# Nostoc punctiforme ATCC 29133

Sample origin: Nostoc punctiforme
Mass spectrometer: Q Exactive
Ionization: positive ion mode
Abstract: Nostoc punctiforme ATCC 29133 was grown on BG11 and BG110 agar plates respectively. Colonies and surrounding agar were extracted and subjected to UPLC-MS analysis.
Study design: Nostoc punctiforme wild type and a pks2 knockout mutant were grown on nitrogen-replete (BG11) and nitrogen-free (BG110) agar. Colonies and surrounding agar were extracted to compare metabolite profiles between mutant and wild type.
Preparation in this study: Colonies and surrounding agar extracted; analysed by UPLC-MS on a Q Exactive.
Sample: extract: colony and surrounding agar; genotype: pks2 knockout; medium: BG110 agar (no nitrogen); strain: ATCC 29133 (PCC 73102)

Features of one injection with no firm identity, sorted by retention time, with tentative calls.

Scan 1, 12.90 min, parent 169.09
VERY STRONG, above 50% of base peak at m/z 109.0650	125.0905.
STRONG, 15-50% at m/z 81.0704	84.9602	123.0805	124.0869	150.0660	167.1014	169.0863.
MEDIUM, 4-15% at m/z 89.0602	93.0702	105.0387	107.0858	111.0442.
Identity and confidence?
No formula scored well. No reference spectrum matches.

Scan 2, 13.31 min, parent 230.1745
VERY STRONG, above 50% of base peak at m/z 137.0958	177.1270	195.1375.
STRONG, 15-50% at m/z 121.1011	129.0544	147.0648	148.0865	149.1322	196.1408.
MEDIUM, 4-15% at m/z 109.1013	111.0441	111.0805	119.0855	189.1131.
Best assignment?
By mass alone: 111.0805 C7H11O+, 109.1013 C8H13+. No formula scored well. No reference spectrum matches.

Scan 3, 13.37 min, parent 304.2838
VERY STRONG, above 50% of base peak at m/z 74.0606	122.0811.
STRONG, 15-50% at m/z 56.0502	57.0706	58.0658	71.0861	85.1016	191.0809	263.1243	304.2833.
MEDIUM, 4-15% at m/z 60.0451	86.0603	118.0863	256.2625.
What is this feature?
By mass alone: 122.0811 C4H12NO3+, 118.0863 C5H12NO2+, 86.0603 C4H8NO+, 85.1016 C6H13+, 74.0606 C3H8NO+, 71.0861 C5H11+, 60.0451 C2H6NO+, 58.0658 C3H8N+, 57.0706 C4H9+, 56.0502 C3H6N+. No formula scored well. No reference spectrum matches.

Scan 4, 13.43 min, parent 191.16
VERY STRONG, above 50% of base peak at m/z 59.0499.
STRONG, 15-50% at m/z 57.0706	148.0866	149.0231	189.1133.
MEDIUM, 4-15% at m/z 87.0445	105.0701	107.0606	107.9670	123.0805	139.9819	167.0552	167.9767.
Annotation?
By mass alone: 57.0706 C4H9+. No formula scored well. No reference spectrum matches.

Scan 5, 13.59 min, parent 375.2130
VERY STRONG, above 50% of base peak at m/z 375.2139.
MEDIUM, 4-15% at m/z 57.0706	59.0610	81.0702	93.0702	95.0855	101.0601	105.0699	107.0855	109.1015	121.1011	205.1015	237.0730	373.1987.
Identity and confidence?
By mass alone: 121.1011 C9H13+, 109.1015 C8H13+, 107.0855 C8H11+, 105.0699 C8H9+, 101.0601 C5H9O2+, 95.0855 C7H11+, 93.0702 C7H9+, 81.0702 C6H9+, 59.0610 C2H7N2+, 57.0706 C4H9+. No formula scored well. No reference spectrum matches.

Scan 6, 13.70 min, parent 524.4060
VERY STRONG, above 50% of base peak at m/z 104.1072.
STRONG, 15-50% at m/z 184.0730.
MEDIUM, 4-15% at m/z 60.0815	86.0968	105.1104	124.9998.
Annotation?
By mass alone: 104.1072 C5H14NO+, 86.0968 C5H12N+, 60.0815 C3H10N+. Possible markers: 104.1072 (choline). No formula scored well. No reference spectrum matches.

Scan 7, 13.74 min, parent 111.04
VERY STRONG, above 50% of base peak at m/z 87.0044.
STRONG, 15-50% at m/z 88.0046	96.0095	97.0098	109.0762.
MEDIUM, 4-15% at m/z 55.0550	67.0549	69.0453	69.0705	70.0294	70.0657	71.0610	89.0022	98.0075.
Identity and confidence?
No formula scored well. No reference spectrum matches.

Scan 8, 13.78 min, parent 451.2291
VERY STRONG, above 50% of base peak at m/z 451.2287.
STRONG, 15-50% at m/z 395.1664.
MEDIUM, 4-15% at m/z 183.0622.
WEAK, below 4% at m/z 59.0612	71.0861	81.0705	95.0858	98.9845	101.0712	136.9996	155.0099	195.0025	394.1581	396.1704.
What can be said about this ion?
By mass alone: 101.0712 C4H9N2O+, 95.0858 C7H11+, 81.0705 C6H9+, 71.0861 C5H11+. No formula scored well. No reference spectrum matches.

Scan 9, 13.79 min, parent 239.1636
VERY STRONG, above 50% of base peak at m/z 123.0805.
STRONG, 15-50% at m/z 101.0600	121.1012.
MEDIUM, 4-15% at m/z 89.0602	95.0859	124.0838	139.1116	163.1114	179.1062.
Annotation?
By mass alone: 123.0805 C8H11O+, 121.1012 C9H13+, 101.0600 C5H9O2+. No formula scored well. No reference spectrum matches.

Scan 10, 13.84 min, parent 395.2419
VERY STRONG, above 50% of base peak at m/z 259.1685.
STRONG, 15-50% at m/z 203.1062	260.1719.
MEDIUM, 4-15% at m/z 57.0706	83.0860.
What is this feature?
By mass alone: 83.0860 C6H11+, 57.0706 C4H9+. No formula scored well. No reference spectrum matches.

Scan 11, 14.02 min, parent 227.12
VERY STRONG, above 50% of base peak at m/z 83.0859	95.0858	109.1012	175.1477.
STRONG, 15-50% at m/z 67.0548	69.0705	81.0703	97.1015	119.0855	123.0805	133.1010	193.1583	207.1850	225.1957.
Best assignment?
By mass alone: 123.0805 C8H11O+, 119.0855 C9H11+, 109.1012 C8H13+, 97.1015 C7H13+, 95.0858 C7H11+, 83.0859 C6H11+, 81.0703 C6H9+, 69.0705 C5H9+, 67.0548 C5H7+. No formula scored well. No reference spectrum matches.

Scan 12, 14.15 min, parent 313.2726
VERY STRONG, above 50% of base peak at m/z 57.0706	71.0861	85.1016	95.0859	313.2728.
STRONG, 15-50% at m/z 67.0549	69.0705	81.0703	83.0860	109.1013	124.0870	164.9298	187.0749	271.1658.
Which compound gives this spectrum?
By mass alone: 124.0870 C6H10N3+, 109.1013 C8H13+, 95.0859 C7H11+, 85.1016 C6H13+, 83.0860 C6H11+, 81.0703 C6H9+, 71.0861 C5H11+, 69.0705 C5H9+, 67.0549 C5H7+, 57.0706 C4H9+. No formula scored well. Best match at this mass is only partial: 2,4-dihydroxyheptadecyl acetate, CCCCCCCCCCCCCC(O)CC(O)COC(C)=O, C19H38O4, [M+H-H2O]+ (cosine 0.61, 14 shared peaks).

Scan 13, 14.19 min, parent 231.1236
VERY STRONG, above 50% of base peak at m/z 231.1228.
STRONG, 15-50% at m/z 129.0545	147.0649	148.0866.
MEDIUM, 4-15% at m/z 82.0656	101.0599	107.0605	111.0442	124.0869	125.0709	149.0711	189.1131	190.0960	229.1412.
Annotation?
By mass alone: 125.0709 C6H9N2O+, 124.0869 C6H10N3+, 111.0442 C6H7O2+, 107.0605 C6H7N2+, 101.0599 C5H9O2+, 82.0656 C5H8N+. No formula scored well. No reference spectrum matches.

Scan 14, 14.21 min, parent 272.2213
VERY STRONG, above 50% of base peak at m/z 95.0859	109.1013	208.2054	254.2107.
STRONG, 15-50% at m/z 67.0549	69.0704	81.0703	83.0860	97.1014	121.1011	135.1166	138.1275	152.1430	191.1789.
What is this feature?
By mass alone: 109.1013 C8H13+, 97.1014 C7H13+, 95.0859 C7H11+, 83.0860 C6H11+, 81.0703 C6H9+, 69.0704 C5H9+, 67.0549 C5H7+. No formula scored well. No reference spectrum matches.

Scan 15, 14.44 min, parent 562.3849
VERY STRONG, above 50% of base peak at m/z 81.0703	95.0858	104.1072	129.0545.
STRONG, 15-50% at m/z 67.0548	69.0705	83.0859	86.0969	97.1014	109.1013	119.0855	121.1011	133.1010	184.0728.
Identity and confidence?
By mass alone: 133.1010 C10H13+, 129.0545 C6H9O3+, 121.1011 C9H13+, 119.0855 C9H11+, 109.1013 C8H13+, 104.1072 C5H14NO+, 97.1014 C7H13+, 95.0858 C7H11+, 86.0969 C5H12N+, 83.0859 C6H11+, 81.0703 C6H9+, 69.0705 C5H9+, 67.0548 C5H7+. Possible markers: 104.1072 (choline). No formula scored well. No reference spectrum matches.

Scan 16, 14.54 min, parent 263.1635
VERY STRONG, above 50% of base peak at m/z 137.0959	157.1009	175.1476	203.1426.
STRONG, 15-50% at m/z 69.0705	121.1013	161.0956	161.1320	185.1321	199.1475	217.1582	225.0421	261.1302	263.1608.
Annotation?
By mass alone: 121.1013 C9H13+, 69.0705 C5H9+. No formula scored well. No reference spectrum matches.

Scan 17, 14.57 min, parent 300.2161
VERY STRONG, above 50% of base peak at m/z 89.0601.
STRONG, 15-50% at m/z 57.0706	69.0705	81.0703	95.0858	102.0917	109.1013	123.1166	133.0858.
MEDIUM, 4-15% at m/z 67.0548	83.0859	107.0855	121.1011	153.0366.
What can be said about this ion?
By mass alone: 121.1011 C9H13+, 109.1013 C8H13+, 107.0855 C8H11+, 102.0917 C5H12NO+, 95.0858 C7H11+, 89.0601 C4H9O2+, 83.0859 C6H11+, 81.0703 C6H9+, 69.0705 C5H9+, 67.0548 C5H7+, 57.0706 C4H9+. Possible markers: 89.0601 (polyethylene glycol unit). No formula scored well. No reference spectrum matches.

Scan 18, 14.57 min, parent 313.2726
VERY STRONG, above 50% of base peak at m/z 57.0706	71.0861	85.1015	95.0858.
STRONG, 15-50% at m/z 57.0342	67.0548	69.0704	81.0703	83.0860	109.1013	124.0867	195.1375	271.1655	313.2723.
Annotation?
By mass alone: 109.1013 C8H13+, 95.0858 C7H11+, 85.1015 C6H13+, 83.0860 C6H11+, 81.0703 C6H9+, 71.0861 C5H11+, 69.0704 C5H9+, 67.0548 C5H7+, 57.0706 C4H9+, 57.0342 C3H5O+. No formula scored well. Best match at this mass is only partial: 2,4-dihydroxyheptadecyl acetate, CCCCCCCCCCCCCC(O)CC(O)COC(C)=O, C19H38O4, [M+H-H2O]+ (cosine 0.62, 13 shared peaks).

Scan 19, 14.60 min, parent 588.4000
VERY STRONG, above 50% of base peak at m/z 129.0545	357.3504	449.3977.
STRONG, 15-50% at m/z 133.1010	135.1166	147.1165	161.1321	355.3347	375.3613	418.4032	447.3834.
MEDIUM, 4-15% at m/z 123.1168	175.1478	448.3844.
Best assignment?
By mass alone: 133.1010 C10H13+, 123.1168 C9H15+. No formula scored well. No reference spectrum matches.

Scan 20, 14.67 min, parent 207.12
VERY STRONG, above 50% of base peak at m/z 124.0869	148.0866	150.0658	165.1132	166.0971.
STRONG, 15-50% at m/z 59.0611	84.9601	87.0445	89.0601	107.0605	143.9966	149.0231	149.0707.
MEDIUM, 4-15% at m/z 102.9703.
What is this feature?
By mass alone: 124.0869 C6H10N3+. No formula scored well. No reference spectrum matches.

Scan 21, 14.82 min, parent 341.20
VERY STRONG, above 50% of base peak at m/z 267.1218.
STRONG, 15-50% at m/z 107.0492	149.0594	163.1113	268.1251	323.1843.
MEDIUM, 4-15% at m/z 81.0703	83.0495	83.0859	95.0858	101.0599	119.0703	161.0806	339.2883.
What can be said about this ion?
By mass alone: 119.0703 C5H11O3+, 107.0492 C7H7O+, 101.0599 C5H9O2+, 95.0858 C7H11+, 83.0859 C6H11+, 83.0495 C5H7O+. No formula scored well. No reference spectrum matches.

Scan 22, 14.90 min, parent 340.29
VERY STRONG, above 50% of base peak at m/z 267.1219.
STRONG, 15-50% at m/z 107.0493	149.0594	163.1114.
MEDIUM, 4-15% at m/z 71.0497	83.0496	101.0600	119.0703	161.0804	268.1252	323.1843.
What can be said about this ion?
By mass alone: 119.0703 C5H11O3+, 107.0493 C7H7O+, 101.0600 C5H9O2+, 83.0496 C5H7O+, 71.0497 C4H7O+. No formula scored well. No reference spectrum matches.

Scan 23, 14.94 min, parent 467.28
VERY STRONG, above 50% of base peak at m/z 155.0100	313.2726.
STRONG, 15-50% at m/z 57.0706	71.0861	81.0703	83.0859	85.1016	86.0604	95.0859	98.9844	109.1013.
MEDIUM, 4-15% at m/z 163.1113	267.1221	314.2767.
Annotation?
By mass alone: 109.1013 C8H13+, 95.0859 C7H11+, 86.0604 C4H8NO+, 85.1016 C6H13+, 83.0859 C6H11+, 81.0703 C6H9+, 71.0861 C5H11+, 57.0706 C4H9+. No formula scored well. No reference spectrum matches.

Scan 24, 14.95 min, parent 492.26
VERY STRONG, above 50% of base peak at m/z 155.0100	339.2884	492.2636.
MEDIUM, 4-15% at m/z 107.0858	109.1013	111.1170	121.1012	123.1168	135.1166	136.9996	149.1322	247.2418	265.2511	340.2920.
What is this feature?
By mass alone: 123.1168 C9H15+, 121.1012 C9H13+, 111.1170 C8H15+, 109.1013 C8H13+. No formula scored well. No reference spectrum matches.

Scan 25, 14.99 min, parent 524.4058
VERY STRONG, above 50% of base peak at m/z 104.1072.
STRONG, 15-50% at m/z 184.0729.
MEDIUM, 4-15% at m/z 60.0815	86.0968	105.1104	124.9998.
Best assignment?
By mass alone: 104.1072 C5H14NO+, 86.0968 C5H12N+. Possible markers: 104.1072 (choline). No formula scored well. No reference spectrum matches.

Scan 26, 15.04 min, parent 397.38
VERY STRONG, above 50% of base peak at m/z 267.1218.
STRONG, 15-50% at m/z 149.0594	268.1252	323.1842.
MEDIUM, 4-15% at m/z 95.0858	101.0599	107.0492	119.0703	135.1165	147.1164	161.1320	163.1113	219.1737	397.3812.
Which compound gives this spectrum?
By mass alone: 119.0703 C5H11O3+, 107.0492 C7H7O+, 101.0599 C5H9O2+, 95.0858 C7H11+. No formula scored well. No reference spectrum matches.

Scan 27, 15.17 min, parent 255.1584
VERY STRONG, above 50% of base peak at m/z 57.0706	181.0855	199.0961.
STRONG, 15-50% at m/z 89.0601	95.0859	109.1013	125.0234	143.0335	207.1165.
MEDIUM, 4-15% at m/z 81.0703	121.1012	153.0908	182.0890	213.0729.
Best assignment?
By mass alone: 125.0234 C6H5O3+, 121.1012 C9H13+, 109.1013 C8H13+, 95.0859 C7H11+, 89.0601 C4H9O2+, 81.0703 C6H9+, 57.0706 C4H9+. Possible markers: 89.0601 (polyethylene glycol unit). No formula scored well. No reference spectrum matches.

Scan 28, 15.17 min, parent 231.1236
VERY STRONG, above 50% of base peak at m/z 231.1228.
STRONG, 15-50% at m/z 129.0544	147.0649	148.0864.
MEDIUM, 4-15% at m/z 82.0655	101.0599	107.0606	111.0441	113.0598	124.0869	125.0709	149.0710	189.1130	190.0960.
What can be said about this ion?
By mass alone: 149.0710 C8H9N2O+, 125.0709 C6H9N2O+, 124.0869 C6H10N3+, 113.0598 C6H9O2+, 111.0441 C6H7O2+, 107.0606 C6H7N2+, 101.0599 C5H9O2+, 82.0655 C5H8N+. No formula scored well. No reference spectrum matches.

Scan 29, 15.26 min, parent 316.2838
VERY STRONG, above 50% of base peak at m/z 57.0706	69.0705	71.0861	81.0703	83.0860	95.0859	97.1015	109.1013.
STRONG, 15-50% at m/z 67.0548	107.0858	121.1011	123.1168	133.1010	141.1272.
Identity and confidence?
By mass alone: 109.1013 C8H13+, 107.0858 C8H11+, 97.1015 C7H13+, 95.0859 C7H11+, 83.0860 C6H11+, 81.0703 C6H9+, 71.0861 C5H11+, 69.0705 C5H9+, 67.0548 C5H7+, 57.0706 C4H9+. No formula scored well. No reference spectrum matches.
